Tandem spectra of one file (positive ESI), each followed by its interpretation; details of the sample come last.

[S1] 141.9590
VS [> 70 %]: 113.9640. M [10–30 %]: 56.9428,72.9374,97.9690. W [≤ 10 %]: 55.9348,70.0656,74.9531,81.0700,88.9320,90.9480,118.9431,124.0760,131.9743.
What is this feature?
Reads as inorganic or metal-containing ion. tR 36 s.

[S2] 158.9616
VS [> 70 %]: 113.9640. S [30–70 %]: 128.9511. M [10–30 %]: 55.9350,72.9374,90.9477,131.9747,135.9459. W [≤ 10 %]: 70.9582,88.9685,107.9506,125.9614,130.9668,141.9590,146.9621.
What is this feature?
Reads as inorganic or metal-containing ion. tR 36 s.

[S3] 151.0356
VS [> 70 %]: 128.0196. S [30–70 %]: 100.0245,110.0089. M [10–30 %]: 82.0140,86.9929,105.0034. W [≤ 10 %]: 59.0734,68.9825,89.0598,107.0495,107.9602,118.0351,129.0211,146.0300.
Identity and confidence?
Reads as magnesium adduct ion (MgC5H7N2O2+). tR 36 s.

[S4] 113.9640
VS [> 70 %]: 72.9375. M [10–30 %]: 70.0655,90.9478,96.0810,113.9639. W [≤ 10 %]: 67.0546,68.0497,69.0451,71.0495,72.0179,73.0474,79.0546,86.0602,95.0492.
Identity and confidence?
Reads as iron adduct ion (FeC2H4NO+). tR 37 s.

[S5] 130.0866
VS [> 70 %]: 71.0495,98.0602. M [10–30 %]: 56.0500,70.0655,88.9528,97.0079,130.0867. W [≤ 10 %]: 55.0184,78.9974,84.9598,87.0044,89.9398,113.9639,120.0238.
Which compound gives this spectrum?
Likely formula C6H11NO2 ([M+H]+, ion C6H12NO2+). tR 38 s.
Peak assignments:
- 55.0184: C3H3O+
- 56.0500: C3H6N+
- 70.0655: C4H8N+
- 71.0495: C4H7O+
- 98.0602: C5H8NO+
- 130.0867: C6H12NO2+ precursor

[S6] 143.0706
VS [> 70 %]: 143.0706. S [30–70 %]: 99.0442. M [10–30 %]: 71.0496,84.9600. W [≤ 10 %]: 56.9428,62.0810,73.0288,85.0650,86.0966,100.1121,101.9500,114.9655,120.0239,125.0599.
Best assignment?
Tentative composition C7H11O3+. tR 38 s.
Peak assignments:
- 71.0496: C4H7O+
- 73.0288: C3H5O2+
- 85.0650: C5H9O+
- 99.0442: C5H7O2+
- 143.0706: C7H11O3+ precursor

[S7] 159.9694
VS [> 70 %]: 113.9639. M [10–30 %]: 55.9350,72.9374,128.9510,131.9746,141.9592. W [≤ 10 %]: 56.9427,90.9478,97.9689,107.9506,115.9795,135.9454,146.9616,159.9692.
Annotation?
Reads as inorganic or metal-containing ion. tR 42 s.

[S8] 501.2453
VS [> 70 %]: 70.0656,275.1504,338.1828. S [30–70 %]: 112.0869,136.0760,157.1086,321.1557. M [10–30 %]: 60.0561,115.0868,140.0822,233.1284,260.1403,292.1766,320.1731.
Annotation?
Tentatively Arg-Tyr-Tyr, NC(N)=NCCCC(N)C(=O)NC(Cc1ccc(O)cc1)C(=O)NC(Cc1ccc(O)cc1)C(=O)O or a related isomer (C24H32N6O6, [M+H]+). tR 50 s.
Peak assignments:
- 70.0656: C4H8N+
- 112.0869: C5H10N3+
- 115.0868: C5H11N2O+
- 136.0760: C8H10NO+
- 140.0822: C6H10N3O+
- 157.1086: C6H13N4O+
- 233.1284: C13H17N2O2+
- 260.1403: C14H18N3O2+
- 320.1731: C15H22N5O3+
- 321.1557: C15H21N4O4+
- 338.1828: C15H24N5O4+
Candidates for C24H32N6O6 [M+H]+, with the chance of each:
- Arg-Tyr-Tyr, NC(N)=NCCCC(N)C(=O)NC(Cc1ccc(O)cc1)C(=O)NC(Cc1ccc(O)cc1)C(=O)O, p=0.53
- not listed, p=0.47

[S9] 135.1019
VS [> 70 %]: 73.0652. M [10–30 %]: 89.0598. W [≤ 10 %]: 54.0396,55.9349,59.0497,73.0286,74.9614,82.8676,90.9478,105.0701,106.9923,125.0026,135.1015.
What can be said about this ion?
Tentatively 2-(2-Ethoxyethoxy)ethanol, CCOCCOCCO (C6H14O3, [M+H]+). tR 51 s.
Peak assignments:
- 73.0652: C4H9O+
- 89.0598: C4H9O2+
- 135.1015: C6H15O3+ precursor
Candidates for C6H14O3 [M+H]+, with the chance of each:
- 2-(2-Ethoxyethoxy)ethanol, CCOCCOCCO, p=0.56
- not listed, p=0.44

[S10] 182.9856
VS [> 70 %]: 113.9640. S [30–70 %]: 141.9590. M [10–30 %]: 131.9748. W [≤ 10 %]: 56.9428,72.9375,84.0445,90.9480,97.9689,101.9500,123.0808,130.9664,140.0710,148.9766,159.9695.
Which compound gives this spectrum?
Reads as inorganic or metal-containing ion. tR 52 s.

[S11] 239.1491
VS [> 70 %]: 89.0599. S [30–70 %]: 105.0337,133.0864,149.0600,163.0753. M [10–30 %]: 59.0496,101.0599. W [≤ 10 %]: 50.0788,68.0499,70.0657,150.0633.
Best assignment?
Tentatively pentaethylene glycol, OCCOCCOCCOCCOCCO (C10H22O6, [M+H]+). tR 60 s.
Peak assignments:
- 59.0496: C3H7O+
- 89.0599: C4H9O2+
- 101.0599: C5H9O2+
- 105.0337: C7H5O+
- 133.0864: C6H13O3+
Candidates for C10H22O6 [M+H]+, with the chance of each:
- pentaethylene glycol, OCCOCCOCCOCCOCCO, p=0.52
- not listed, p=0.48

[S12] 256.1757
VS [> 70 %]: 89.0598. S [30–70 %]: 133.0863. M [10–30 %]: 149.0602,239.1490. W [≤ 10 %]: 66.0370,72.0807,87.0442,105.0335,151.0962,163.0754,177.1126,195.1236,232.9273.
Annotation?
[M+NH4]+ of C10H22O6, probably pentaethylene glycol, OCCOCCOCCOCCOCCO. Likely class: Organooxygen compounds. tR 61 s.
Peak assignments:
- 89.0598: C4H9O2+ (piece *CCOCCO)
- 133.0863: C6H13O3+ (piece *CCOCCOCCO)
- 151.0962: C6H15O4+ (piece *OCCOCCOCCO)
- 177.1126: C8H17O4+ (piece *CCOCCOCCOCCO)
- 239.1490: C10H23O6+
Candidates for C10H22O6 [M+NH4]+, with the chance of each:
- pentaethylene glycol, OCCOCCOCCOCCOCCO, p=0.90
- not listed, p=0.10

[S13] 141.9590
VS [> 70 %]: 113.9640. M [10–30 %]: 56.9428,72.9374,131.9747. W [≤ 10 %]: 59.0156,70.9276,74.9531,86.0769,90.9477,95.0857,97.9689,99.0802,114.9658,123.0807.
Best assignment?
Reads as inorganic or metal-containing ion. tR 62 s.

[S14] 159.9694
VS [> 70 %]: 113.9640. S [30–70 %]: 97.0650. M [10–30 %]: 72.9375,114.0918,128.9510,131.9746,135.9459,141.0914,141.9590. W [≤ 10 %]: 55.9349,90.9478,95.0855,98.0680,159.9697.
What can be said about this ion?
Reads as inorganic or metal-containing ion. tR 68 s.

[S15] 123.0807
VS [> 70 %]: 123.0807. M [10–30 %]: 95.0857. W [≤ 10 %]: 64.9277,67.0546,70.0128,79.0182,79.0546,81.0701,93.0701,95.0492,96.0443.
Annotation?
Likely formula C8H10O ([M+H]+, ion C8H11O+). tR 82 s.
Peak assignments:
- 67.0546: C5H7+
- 79.0182: C5H3O+
- 79.0546: C6H7+
- 81.0701: C6H9+
- 93.0701: C7H9+
- 95.0492: C6H7O+
- 95.0857: C7H11+
- 123.0807: C8H11O+ precursor

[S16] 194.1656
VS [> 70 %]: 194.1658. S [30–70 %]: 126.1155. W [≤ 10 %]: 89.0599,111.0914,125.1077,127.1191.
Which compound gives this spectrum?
Tentative composition C11H20N3+. This ion alone may not settle the call. tR 84 s.
Peak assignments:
- 111.0914: C6H11N2+
- 125.1077: C7H13N2+
- 194.1658: C11H20N3+ precursor

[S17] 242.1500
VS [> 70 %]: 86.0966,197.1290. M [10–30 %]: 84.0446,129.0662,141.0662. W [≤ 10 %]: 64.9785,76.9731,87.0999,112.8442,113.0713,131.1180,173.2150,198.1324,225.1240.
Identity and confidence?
Tentatively CC(C)CC1NC(=O)C(CCC(N)=O)NC1=O or a related isomer (C11H19N3O3, [M+H]+). Likely class: Carboxylic acids and derivatives. tR 89 s.
Peak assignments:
- 84.0446: C4H6NO+
- 86.0966: C5H12N+
- 129.0662: C5H9N2O2+
- 141.0662: C6H9N2O2+
- 197.1290: C10H17N2O2+
- 225.1240: C11H17N2O3+
Candidates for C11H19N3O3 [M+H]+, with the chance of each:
- CC(C)CC1NC(=O)C(CCC(N)=O)NC1=O, p=0.51
- CC(C)CC(NC(=O)C1CCC(=O)N1)C(N)=O, p=0.14
- not listed, p=0.35

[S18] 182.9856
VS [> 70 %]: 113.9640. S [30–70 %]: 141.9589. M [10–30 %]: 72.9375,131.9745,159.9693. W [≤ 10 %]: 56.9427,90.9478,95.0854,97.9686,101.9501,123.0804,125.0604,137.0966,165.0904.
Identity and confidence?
Reads as inorganic or metal-containing ion. tR 92 s.

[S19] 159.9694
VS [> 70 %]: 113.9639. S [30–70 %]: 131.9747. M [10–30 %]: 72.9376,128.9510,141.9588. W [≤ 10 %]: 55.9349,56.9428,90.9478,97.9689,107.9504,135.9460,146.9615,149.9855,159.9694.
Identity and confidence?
Reads as inorganic or metal-containing ion. tR 94 s.

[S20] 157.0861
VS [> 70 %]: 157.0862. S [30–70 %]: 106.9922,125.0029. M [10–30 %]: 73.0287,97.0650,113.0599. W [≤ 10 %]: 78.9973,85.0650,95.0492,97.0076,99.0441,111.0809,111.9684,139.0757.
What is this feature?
The ion is C8H13O3+. tR 95 s.

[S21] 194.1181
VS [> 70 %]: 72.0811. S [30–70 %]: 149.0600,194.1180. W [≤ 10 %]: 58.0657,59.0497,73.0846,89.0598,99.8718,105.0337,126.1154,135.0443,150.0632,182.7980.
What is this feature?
Likely formula C11H15NO2 ([M+H]+, ion C11H16NO2+). Likely class: Benzene and substituted derivatives. tR 100 s.
Peak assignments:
- 58.0657: C3H8N+
- 72.0811: C4H10N+
- 105.0337: C7H5O+
- 135.0443: C8H7O2+
- 149.0600: C9H9O2+
- 194.1180: C11H16NO2+ precursor
Candidates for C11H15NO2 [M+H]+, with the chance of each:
- 2-(Dimethylamino)ethyl benzoate, CN(C)CCOC(=O)c1ccccc1, p=0.40
- not listed, p=0.60

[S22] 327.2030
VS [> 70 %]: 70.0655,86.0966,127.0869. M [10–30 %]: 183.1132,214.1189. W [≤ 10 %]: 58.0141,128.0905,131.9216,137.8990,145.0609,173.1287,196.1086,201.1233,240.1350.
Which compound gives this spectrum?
Likely formula C15H26N4O4 ([M+H]+, ion C15H27N4O4+). tR 104 s.
Peak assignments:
- 70.0655: C4H8N+
- 86.0966: C5H12N+
- 127.0869: C6H11N2O+
- 145.0609: C5H9N2O3+
- 173.1287: C8H17N2O2+
- 183.1132: C9H15N2O2+
- 196.1086: C9H14N3O2+
- 201.1233: C9H17N2O3+
- 214.1189: C9H16N3O3+
- 240.1350: C11H18N3O3+

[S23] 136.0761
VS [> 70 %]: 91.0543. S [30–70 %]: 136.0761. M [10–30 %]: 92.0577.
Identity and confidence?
The ion is C8H10NO+. This scan alone may not settle the call. tR 109 s.
Peak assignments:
- 91.0543: C7H7+
- 136.0761: C8H10NO+ precursor

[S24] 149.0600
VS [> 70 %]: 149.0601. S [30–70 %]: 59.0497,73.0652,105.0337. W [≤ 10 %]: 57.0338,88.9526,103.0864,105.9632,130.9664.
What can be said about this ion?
The ion is C9H9O2+. tR 111 s.

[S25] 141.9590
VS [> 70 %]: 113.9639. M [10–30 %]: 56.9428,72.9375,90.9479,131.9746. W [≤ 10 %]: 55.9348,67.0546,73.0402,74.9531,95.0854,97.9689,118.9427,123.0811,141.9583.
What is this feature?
Reads as inorganic or metal-containing ion. tR 114 s.

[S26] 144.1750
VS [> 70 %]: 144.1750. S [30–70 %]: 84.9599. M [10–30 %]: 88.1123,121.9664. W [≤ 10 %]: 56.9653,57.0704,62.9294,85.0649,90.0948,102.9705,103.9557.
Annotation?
Tentative composition C9H22N+. tR 114 s.

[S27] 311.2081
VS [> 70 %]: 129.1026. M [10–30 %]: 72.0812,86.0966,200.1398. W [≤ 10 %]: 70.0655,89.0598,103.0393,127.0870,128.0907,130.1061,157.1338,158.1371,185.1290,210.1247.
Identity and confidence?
Tentative composition C15H27N4O3+. This ion alone may not settle the call. tR 117 s.
Peak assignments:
- 72.0812: C4H10N+
- 86.0966: C5H12N+
- 129.1026: C6H13N2O+
- 157.1338: C8H17N2O+
- 185.1290: C9H17N2O2+
- 200.1398: C9H18N3O2+

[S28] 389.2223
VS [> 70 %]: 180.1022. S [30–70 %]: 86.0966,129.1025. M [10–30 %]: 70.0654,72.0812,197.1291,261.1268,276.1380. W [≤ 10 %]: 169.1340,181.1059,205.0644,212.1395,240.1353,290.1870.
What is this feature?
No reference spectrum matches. Candidate ion formulas, none certain: C17H33N4O4S+ (score 0.16, explains 95%). Fragments with one fitting formula: 169.1340 C9H17N2O+, 86.0966 C5H12N+, 72.0812 C4H10N+, 70.0654 C4H8N+. tR 120 s.

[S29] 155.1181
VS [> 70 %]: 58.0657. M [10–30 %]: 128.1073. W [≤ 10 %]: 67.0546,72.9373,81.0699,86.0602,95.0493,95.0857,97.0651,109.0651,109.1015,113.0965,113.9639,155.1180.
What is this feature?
Likely formula C8H14N2O ([M+H]+, ion C8H15N2O+). tR 120 s.
Peak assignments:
- 58.0657: C3H8N+
- 95.0857: C7H11+
- 97.0651: C6H9O+
- 128.1073: C7H14NO+
- 155.1180: C8H15N2O+ precursor

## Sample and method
Source: Homo sapiens
Mass spectrometer: Q Exactive
Sample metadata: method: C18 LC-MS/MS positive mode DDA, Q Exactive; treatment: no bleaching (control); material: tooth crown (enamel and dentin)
Project: phase 3 300 human teeth samples
Tags: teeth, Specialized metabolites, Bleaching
